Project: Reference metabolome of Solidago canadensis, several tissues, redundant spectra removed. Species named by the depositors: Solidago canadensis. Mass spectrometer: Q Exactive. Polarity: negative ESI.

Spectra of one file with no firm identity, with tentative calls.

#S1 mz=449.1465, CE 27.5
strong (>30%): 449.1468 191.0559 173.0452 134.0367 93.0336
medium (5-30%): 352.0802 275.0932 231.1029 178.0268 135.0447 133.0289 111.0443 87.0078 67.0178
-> Ranked ion formulas (unconfirmed): C23H21N4O6- (91% of fragment height).

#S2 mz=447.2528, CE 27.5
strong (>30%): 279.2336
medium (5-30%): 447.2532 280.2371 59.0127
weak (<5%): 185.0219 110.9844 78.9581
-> [M-H]- of C22H41O7P; a weak lead is CCCCCC=CCC=CCCCCCCCC(=O)OCC(O)COP(=O)(O)OC or something close to it. Class: Glycerophospholipids.
Peak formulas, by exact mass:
279.2336 = C18H31O2-
447.2532 = precursor
Possible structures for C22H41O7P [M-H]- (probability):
CCCCCC=CCC=CCCCCCCCC(=O)OCC(O)COP(=O)(O)OC, p=55%
CCCCCC=CCC=CCCCCCCCC(=O)OC(CO)COP(=O)(O)OC (in silico), p=6%
other, p=39%

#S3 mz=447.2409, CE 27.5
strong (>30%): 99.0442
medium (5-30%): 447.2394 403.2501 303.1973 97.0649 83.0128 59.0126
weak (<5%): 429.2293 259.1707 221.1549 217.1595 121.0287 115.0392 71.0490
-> Tentative composition C26H31N4O3-.
Peak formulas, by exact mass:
221.1549 = C14H21O2-
303.1973 = C19H27O3-
403.2501 = C25H31N4O- (CO2 lost)
447.2394 = precursor

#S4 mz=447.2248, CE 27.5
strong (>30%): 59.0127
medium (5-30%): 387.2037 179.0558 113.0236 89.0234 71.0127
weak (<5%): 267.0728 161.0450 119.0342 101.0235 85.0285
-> Ranked ion formulas (unconfirmed): C22H31N4O6- (83% of fragment height).

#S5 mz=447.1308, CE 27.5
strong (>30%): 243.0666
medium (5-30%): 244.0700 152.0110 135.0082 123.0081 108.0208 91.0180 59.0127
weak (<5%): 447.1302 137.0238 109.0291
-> Ranked ion formulas (unconfirmed): C23H19N4O6- (96% of fragment height). If right, neutral C23H20N4O6, [M-H]-. If C23H19N4O6-: assigned ions: 243.0666 C14H11O4-, 137.0238 C7H5O3-, 108.0208 C4H2N3O-.

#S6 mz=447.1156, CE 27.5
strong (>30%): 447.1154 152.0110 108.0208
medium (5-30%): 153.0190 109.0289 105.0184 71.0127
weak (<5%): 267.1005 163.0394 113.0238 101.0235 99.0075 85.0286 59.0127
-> Small ions: 108.0208 C4H2N3O-. Ranked ion formulas (unconfirmed): C19H19N4O9- (88% of fragment height).

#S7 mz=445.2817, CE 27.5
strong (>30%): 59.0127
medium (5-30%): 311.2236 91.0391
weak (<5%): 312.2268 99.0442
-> Ranked ion formulas (unconfirmed): C24H37N4O4- (90% of fragment height).

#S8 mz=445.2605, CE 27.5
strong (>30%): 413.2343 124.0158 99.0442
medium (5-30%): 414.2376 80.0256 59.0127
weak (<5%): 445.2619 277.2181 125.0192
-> Precursor loses CH4O to 413.2343. Small ions: 80.0256 C3H2N3-. Ranked ion formulas (unconfirmed): C27H33N4O2- (83% of fragment height).

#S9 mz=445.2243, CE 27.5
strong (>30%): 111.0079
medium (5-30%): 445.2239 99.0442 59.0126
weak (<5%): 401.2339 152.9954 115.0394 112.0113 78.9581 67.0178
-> Unassigned.

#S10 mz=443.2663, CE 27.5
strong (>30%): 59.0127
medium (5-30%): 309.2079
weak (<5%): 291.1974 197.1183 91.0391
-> Ranked ion formulas (unconfirmed): C24H35N4O4- (90% of fragment height).

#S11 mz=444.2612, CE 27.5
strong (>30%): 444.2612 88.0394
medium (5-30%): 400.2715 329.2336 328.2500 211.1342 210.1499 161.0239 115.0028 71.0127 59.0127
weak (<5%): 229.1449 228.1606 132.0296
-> Precursor loses CO2 to 400.2715.

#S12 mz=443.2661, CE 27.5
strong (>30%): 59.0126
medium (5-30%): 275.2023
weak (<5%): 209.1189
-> Ranked ion formulas (unconfirmed): C24H35N4O4- (89% of fragment height).

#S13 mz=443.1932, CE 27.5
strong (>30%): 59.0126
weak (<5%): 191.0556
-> Ranked ion formulas (unconfirmed): C22H27N4O6- (88% of fragment height).

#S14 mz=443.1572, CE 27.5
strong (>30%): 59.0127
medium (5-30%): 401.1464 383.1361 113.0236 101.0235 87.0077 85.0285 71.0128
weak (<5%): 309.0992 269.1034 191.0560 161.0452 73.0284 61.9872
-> Precursor loses C2H4O2 to 383.1361. Ranked ion formulas (unconfirmed): C21H23N4O7- (96% of fragment height).

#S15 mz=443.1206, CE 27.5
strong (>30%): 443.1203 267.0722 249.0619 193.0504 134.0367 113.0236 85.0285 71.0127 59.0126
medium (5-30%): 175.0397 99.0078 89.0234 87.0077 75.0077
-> Ranked ion formulas (unconfirmed): C20H19N4O8- (97% of fragment height). If right, neutral C20H20N4O8, [M-H]-. If C20H19N4O8-: fragment formulas: 249.0619 C9H13O8-, 193.0504 C10H9O4-, 175.0397 C10H7O3-, 134.0367 C6H4N3O-.

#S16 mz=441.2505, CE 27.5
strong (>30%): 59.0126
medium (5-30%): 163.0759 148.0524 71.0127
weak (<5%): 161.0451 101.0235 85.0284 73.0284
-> Ranked ion formulas (unconfirmed): C24H33N4O4- (93% of fragment height).

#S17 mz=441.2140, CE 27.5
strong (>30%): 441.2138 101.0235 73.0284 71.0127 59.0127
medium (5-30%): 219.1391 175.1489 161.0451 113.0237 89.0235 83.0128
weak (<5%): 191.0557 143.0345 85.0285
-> Ranked ion formulas (unconfirmed): C23H29N4O5- (88% of fragment height).

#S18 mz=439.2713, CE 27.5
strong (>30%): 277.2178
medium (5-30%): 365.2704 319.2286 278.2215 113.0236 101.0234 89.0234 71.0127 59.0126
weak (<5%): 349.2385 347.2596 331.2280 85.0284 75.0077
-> Ranked ion formulas (unconfirmed): C25H35N4O3- (91% of fragment height). If right, neutral C25H36N4O3, [M-H]-. If C25H35N4O3-: fragments: 331.2280 C21H31O3-, 319.2286 C20H31O3-, 277.2178 C18H29O2-.

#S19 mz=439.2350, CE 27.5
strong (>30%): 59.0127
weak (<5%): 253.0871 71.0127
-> Ranked ion formulas (unconfirmed): C24H31N4O4- (94% of fragment height). If right, neutral C24H32N4O4, [M-H]-.

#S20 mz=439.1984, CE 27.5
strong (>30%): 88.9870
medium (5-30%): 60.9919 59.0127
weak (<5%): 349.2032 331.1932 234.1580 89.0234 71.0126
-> Tentative composition C22H31O9-.

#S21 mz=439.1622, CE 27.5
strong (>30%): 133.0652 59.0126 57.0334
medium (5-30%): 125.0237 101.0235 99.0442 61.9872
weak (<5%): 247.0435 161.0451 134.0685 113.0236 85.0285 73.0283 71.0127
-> Ranked ion formulas (unconfirmed): C22H23N4O6- (89% of fragment height).

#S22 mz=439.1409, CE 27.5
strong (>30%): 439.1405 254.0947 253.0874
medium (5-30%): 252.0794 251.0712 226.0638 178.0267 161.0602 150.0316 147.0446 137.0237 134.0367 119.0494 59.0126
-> Small ions: 150.0316 C6H4N3O2-. Ranked ion formulas (unconfirmed): C25H19N4O4- (97% of fragment height).

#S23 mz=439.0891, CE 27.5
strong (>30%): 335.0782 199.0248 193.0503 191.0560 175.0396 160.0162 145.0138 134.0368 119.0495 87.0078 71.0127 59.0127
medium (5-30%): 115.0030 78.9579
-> Tentative composition C19H19O12-.
Peak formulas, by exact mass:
115.0030 = C4H3O4-
134.0368 = C8H6O2-•
145.0138 = C5H5O5-
175.0396 = C10H7O3-
191.0560 = C7H11O6-
193.0503 = C10H9O4-
199.0248 = C8H7O6-
335.0782 = C16H15O8-

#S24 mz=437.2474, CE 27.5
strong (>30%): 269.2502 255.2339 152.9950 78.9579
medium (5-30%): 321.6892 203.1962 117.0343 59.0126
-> Ranked ion formulas (unconfirmed): C23H37N2O4S- (63% of fragment height).

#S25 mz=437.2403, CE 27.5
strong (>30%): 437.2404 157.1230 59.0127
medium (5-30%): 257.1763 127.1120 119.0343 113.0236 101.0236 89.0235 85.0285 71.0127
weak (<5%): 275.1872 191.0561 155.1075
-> Precursor loses C6H12O6 to 257.1763. Ranked ion formulas (unconfirmed): C21H33N4O6- (86% of fragment height).

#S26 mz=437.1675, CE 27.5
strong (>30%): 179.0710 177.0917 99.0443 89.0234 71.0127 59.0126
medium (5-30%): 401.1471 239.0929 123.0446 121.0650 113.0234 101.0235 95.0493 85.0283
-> Likely formula C18H30O12 ([M-H]-, ion C18H29O12-).

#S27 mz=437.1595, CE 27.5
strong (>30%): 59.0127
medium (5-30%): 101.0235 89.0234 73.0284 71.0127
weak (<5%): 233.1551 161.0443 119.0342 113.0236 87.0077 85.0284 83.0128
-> Ranked ion formulas (unconfirmed): C20H26ClN4O5- (89% of fragment height).

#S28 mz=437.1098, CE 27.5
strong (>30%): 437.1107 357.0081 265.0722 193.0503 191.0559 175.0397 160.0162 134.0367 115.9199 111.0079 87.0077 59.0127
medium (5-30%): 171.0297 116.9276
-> Likely formula C20H22O11 ([M-H]-, ion C20H21O11-).

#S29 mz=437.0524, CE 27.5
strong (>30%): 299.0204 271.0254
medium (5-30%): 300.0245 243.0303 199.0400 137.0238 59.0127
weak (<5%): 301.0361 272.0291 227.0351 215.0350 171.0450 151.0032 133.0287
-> [M-H]- of C22H14O10; a weak lead is O=C(Oc1c(-c2ccc(O)c(O)c2)oc2cc(O)cc(O)c2c1=O)c1cc(O)ccc1O or something close to it. Class: Flavonoids.
Peak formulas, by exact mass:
137.0238 = C7H5O3-
199.0400 = C12H7O3-
227.0351 = C13H7O4-
243.0303 = C13H7O5-
